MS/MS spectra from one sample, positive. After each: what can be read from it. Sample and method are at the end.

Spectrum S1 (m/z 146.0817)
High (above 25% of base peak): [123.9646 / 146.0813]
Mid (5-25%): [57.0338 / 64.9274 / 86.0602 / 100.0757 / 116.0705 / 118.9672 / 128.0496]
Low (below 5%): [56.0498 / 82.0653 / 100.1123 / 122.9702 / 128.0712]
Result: Likely formula C6H11NO3 ([M+H]+, ion C6H12NO3+). Retention time: 242 s.

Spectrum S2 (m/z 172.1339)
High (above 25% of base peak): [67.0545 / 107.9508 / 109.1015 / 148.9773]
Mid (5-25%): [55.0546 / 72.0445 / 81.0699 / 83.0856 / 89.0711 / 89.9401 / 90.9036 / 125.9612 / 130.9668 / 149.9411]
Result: Likely formula C9H14O2 ([M+NH4]+, ion C9H18NO2+). Confidence 0.87. Retention time: 250 s.
Peaks:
55.0546 C4H7+
67.0545 C5H7+
81.0699 C6H9+
83.0856 C6H11+
109.1015 C8H13+

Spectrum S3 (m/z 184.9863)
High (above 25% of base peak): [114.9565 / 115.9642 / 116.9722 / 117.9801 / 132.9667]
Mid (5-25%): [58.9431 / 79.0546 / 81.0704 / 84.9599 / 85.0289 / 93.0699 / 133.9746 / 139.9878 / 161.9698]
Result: Likely inorganic or metal-containing ion. Confidence 0.80. Retention time: 258 s.

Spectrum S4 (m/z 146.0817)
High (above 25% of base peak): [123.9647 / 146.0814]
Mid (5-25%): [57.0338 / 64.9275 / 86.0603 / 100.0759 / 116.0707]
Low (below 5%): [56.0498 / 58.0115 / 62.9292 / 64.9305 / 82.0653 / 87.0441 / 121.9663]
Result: Likely formula C6H11NO3 ([M+H]+, ion C6H12NO3+). Retention time: 257 s.

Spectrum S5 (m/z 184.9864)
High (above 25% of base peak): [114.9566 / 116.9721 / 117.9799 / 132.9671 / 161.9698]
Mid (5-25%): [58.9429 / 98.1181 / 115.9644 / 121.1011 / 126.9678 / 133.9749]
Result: Likely inorganic or metal-containing ion. Confidence 0.80. Retention time: 251 s.

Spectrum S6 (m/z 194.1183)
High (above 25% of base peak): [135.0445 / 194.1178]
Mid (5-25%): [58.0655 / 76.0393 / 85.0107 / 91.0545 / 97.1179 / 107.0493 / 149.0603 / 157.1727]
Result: Tentatively (4-carboxyphenyl)methyl-trimethylazanium, C[N+](C)(C)Cc1ccc(C(=O)O)cc1 (C11H16NO2, [M]+). Confidence 0.54. Retention time: 254 s.
Possible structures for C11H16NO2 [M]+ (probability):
(4-carboxyphenyl)methyl-trimethylazanium, C[N+](C)(C)Cc1ccc(C(=O)O)cc1: 0.54
(3-carboxyphenyl)methyl-trimethylazanium, C[N+](C)(C)Cc1cccc(C(=O)O)c1: 0.06
not listed: 0.40
Peaks:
58.0655 C3H8N+
76.0393 C2H6NO2+
91.0545 C7H7+
107.0493 C7H7O+
135.0445 C8H7O2+
149.0603 C9H9O2+
194.1178 precursor

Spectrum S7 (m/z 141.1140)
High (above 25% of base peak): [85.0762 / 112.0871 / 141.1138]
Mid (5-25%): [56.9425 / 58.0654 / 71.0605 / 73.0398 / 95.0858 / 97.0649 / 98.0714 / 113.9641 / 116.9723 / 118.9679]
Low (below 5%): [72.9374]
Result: Ion formula probably C6H13N4+. This spectrum alone may not be enough to confirm it. Confidence 0.84. Retention time: 252 s.
Possible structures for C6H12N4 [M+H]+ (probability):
Methenamine, C1N2CN3CN1CN(C2)C3: 0.30
1,3,5,7-tetrazatricyclo[5.1.1.13,5]decane, C1N2CN1CN1CN(C1)C2: 0.06
not listed: 0.64
Peaks:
58.0654 C3H8N+
71.0605 C3H7N2+
85.0762 C4H9N2+
98.0714 C4H8N3+
112.0871 C5H10N3+
141.1138 precursor

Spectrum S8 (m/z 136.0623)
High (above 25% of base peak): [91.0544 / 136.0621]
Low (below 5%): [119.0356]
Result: Ion formula probably C5H6N5+. Retention time: 255 s.

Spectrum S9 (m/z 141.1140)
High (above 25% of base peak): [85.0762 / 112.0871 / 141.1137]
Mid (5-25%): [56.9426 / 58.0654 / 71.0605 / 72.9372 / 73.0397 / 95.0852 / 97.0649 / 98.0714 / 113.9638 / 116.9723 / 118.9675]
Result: Ion formula probably C6H13N4+. This spectrum alone may not be enough to confirm it. Confidence 0.77. Retention time: 244 s.
Possible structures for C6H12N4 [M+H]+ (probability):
Methenamine, C1N2CN3CN1CN(C2)C3: 0.30
1,3,5,7-tetrazatricyclo[5.1.1.13,5]decane, C1N2CN1CN1CN(C1)C2: 0.06
not listed: 0.64
Peaks:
58.0654 C3H8N+
71.0605 C3H7N2+
85.0762 C4H9N2+
98.0714 C4H8N3+
112.0871 C5H10N3+
141.1137 precursor

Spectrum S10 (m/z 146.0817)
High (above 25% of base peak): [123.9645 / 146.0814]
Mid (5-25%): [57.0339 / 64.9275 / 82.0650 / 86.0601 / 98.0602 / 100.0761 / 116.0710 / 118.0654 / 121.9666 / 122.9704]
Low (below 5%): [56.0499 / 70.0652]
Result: Likely formula C6H11NO3 ([M+H]+, ion C6H12NO3+). Retention time: 261 s.

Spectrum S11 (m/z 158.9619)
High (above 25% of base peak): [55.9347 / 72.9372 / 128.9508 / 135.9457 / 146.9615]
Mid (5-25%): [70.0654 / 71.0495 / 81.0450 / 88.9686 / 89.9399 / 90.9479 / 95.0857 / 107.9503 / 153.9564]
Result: Likely inorganic or metal-containing ion. Confidence 0.80. Retention time: 246 s.

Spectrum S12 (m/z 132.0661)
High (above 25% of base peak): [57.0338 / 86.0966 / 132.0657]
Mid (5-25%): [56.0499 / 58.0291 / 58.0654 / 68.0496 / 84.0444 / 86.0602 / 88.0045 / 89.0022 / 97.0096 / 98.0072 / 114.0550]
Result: Likely formula C5H9NO3 ([M+H]+, ion C5H10NO3+). Confidence 0.70. Retention time: 245 s.
Possible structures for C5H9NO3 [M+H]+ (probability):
[2-(hydroxymethyl)-4,5-dihydro-1,3-oxazol-4-yl]methanol, OCC1=NC(CO)CO1: 0.07
2-(hydroxymethyl)-3,4-dihydro-2H-pyrrole-3,4-diol, OCC1N=CC(O)C1O: 0.05
not listed: 0.88
Peaks:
56.0499 C3H6N+
57.0338 C3H5O+
58.0291 C2H4NO+
58.0654 C3H8N+
68.0496 C4H6N+
84.0444 C4H6NO+
86.0602 C4H8NO+
114.0550 C5H8NO2+
132.0657 precursor

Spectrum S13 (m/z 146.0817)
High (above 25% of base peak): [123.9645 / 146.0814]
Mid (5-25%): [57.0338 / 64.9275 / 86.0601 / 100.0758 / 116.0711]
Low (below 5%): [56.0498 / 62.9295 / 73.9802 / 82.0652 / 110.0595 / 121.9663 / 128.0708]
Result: Likely formula C6H11NO3 ([M+H]+, ion C6H12NO3+). Retention time: 249 s.

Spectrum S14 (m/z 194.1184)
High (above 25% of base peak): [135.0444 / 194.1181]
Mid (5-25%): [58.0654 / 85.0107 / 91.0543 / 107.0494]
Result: Likely formula C11H15NO2 ([M+H]+, ion C11H16NO2+). Confidence 0.85. Retention time: 250 s.
Possible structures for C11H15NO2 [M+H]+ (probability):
Butyl 4-aminobenzoate, CCCCOC(=O)c1ccc(N)cc1: 0.19
not listed: 0.81
Peaks:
58.0654 C3H8N+
91.0543 C7H7+
107.0494 C7H7O+
135.0444 C8H7O2+
194.1181 precursor

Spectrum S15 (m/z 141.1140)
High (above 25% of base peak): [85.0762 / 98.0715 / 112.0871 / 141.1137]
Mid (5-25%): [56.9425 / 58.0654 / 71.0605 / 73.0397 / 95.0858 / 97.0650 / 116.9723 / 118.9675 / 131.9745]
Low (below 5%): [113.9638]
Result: Ion formula probably C6H13N4+. This spectrum alone may not be enough to confirm it. Confidence 0.76. Retention time: 256 s.
Possible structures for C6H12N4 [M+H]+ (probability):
Methenamine, C1N2CN3CN1CN(C2)C3: 0.30
1,3,5,7-tetrazatricyclo[5.1.1.13,5]decane, C1N2CN1CN1CN(C1)C2: 0.06
not listed: 0.64
Peaks:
58.0654 C3H8N+
71.0605 C3H7N2+
85.0762 C4H9N2+
98.0715 C4H8N3+
112.0871 C5H10N3+
141.1137 precursor

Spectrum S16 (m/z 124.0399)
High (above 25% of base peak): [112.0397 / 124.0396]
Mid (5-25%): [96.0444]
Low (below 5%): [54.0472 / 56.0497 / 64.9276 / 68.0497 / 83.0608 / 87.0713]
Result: Ion formula probably C6H6NO2+. Confidence 0.69. Retention time: 257 s.
Possible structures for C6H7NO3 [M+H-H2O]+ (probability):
O=c1c(O)cccn1CO (in silico): 0.16
not listed: 0.84
Peaks:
68.0497 C4H6N+
96.0444 C5H6NO+
124.0396 precursor

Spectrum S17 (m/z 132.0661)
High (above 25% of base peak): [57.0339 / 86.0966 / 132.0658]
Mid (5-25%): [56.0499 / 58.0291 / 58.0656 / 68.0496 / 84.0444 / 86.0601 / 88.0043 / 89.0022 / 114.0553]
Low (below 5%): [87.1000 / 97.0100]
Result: Likely formula C5H9NO3 ([M+H]+, ion C5H10NO3+). Confidence 0.70. Retention time: 248 s.
Possible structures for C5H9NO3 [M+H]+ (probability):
[2-(hydroxymethyl)-4,5-dihydro-1,3-oxazol-4-yl]methanol, OCC1=NC(CO)CO1: 0.07
2-(hydroxymethyl)-3,4-dihydro-2H-pyrrole-3,4-diol, OCC1N=CC(O)C1O: 0.05
not listed: 0.88
Peaks:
56.0499 C3H6N+
57.0339 C3H5O+
58.0291 C2H4NO+
58.0656 C3H8N+
68.0496 C4H6N+
84.0444 C4H6NO+
86.0601 C4H8NO+
114.0553 C5H8NO2+
132.0658 precursor

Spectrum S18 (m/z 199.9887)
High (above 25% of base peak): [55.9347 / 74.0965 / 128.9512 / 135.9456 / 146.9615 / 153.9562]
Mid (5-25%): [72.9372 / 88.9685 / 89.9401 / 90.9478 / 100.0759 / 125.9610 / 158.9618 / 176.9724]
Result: Likely inorganic or metal-containing ion. Confidence 0.80. Retention time: 245 s.

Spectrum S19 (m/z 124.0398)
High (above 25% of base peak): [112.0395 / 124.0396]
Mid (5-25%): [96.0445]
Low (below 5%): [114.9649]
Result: Likely formula C6H5NO2 ([M+H]+, ion C6H6NO2+). Confidence 0.83. Retention time: 253 s.
Possible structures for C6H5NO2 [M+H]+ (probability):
Isonicotinic acid, O=C(O)c1ccncc1: 0.11
not listed: 0.89
Peaks:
96.0445 C5H6NO+
124.0396 precursor

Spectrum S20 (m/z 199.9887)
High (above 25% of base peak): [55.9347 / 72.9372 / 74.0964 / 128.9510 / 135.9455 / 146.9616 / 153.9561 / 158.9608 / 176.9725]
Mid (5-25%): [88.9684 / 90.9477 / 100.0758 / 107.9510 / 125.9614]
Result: Likely inorganic or metal-containing ion. Confidence 0.80. Retention time: 253 s.

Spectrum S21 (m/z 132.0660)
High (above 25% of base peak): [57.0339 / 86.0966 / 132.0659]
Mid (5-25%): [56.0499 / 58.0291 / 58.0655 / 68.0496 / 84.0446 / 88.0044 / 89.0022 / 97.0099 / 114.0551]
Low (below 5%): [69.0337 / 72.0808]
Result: Likely formula C5H9NO3 ([M+H]+, ion C5H10NO3+). Confidence 0.70. Retention time: 256 s.
Possible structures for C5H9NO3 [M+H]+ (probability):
[2-(hydroxymethyl)-4,5-dihydro-1,3-oxazol-4-yl]methanol, OCC1=NC(CO)CO1: 0.07
2-(hydroxymethyl)-3,4-dihydro-2H-pyrrole-3,4-diol, OCC1N=CC(O)C1O: 0.05
not listed: 0.88
Peaks:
56.0499 C3H6N+
57.0339 C3H5O+
58.0291 C2H4NO+
58.0655 C3H8N+
68.0496 C4H6N+
69.0337 C4H5O+
84.0446 C4H6NO+
114.0551 C5H8NO2+
132.0659 precursor

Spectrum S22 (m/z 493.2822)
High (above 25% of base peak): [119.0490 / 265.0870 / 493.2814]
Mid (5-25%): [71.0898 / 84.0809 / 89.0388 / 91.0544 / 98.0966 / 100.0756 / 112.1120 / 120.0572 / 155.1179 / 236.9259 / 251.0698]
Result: Tentatively O=C1C2c3cc(ccc3OC2c2ccc(O)cc2)C2CC(O)=NCCCN1CCCCNCCCN2 or a related isomer (C28H36N4O4, [M+H]+). Confidence 0.51. Retention time: 242 s.
Possible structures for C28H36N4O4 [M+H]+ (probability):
O=C1C2c3cc(ccc3OC2c2ccc(O)cc2)C2CC(O)=NCCCN1CCCCNCCCN2: 0.35
O=C1CC2NCCCNCCCCN(CCCN1)C(=O)C=Cc1ccc(O)c(c1)Oc1ccc2cc1: 0.12
O=C1CC2NCCCNCCCCN(CCCN1)C(=O)C1c3c(cccc32)OC1c1ccc(O)cc1: 0.11
O=C1CC2NCCCCNCCCN(CCCN1)C(=O)C1c3cc2ccc3OC1c1ccc(O)cc1: 0.06
not listed: 0.36
Peaks:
84.0809 C5H10N+
89.0388 C7H5+
91.0544 C7H7+
98.0966 C6H12N+
100.0756 C5H10NO+
112.1120 C7H14N+
119.0490 C8H7O+
120.0572 C8H8O+•
155.1179 C8H15N2O+
251.0698 C16H11O3+
265.0870 C17H13O3+
493.2814 precursor

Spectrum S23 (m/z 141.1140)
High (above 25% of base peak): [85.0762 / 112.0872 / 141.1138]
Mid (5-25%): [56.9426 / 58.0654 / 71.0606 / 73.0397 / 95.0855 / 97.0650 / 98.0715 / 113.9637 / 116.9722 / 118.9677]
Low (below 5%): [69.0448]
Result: [M+H]+ of C6H12N4, probably Methenamine, C1N2CN3CN1CN(C2)C3. Likely class: Diazinanes. Confidence 0.86. Retention time: 260 s.
Possible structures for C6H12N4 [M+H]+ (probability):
Methenamine, C1N2CN3CN1CN(C2)C3: 0.86
not listed: 0.14
Peaks:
58.0654 C3H8N+
69.0448 C3H5N2+
71.0606 C3H7N2+
85.0762 C4H9N2+
98.0715 C4H8N3+
112.0872 C5H10N3+
141.1138 precursor

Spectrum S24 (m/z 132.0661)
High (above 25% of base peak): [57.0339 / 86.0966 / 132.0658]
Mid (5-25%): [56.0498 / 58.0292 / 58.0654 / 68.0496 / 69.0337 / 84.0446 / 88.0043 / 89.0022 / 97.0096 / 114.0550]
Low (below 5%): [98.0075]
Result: Likely formula C5H9NO3 ([M+H]+, ion C5H10NO3+). Confidence 0.70. Retention time: 259 s.
Possible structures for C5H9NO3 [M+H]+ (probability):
[2-(hydroxymethyl)-4,5-dihydro-1,3-oxazol-4-yl]methanol, OCC1=NC(CO)CO1: 0.07
2-(hydroxymethyl)-3,4-dihydro-2H-pyrrole-3,4-diol, OCC1N=CC(O)C1O: 0.05
not listed: 0.88
Peaks:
56.0498 C3H6N+
57.0339 C3H5O+
58.0292 C2H4NO+
58.0654 C3H8N+
68.0496 C4H6N+
69.0337 C4H5O+
84.0446 C4H6NO+
114.0550 C5H8NO2+
132.0658 precursor

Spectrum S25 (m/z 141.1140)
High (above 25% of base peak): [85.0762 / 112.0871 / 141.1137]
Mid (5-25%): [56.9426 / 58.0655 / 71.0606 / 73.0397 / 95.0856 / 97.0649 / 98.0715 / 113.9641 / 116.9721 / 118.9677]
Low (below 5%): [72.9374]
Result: Ion formula probably C6H13N4+. This spectrum alone may not be enough to confirm it. Confidence 0.74. Retention time: 249 s.
Possible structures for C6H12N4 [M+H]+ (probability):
Methenamine, C1N2CN3CN1CN(C2)C3: 0.30
1,3,5,7-tetrazatricyclo[5.1.1.13,5]decane, C1N2CN1CN1CN(C1)C2: 0.05
not listed: 0.65
Peaks:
58.0655 C3H8N+
71.0606 C3H7N2+
85.0762 C4H9N2+
98.0715 C4H8N3+
112.0871 C5H10N3+
141.1137 precursor

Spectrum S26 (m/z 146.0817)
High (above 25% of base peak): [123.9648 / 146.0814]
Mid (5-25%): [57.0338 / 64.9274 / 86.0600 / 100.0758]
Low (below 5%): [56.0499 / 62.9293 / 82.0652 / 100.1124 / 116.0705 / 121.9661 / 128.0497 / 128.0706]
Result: Likely formula C6H11NO3 ([M+H]+, ion C6H12NO3+). Retention time: 253 s.

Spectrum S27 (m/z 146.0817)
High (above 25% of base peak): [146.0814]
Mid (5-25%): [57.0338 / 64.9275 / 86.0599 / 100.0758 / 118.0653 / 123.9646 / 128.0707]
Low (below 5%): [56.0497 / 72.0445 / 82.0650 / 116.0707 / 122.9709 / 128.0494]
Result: Likely formula C6H11NO3 ([M+H]+, ion C6H12NO3+). Confidence 0.71. Retention time: 245 s.
Peaks:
56.0497 C3H6N+
57.0338 C3H5O+
72.0445 C3H6NO+
82.0650 C5H8N+
86.0599 C4H8NO+
100.0758 C5H10NO+
116.0707 C5H10NO2+
128.0707 C6H10NO2+
146.0814 precursor

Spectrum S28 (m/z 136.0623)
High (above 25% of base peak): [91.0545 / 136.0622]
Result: Ion formula probably C5H6N5+. Retention time: 247 s.

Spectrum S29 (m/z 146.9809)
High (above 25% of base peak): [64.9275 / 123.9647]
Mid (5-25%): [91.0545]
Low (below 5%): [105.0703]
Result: Likely inorganic or metal-containing ion. Confidence 0.65. Retention time: 260 s.

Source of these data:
Species: Mus musculus
MS platform: Q Exactive
Method: Q Exactive
Material: feces
Strain: C57BL/6J
Study: Hyperglycemic Gut Antibiotic Resilience
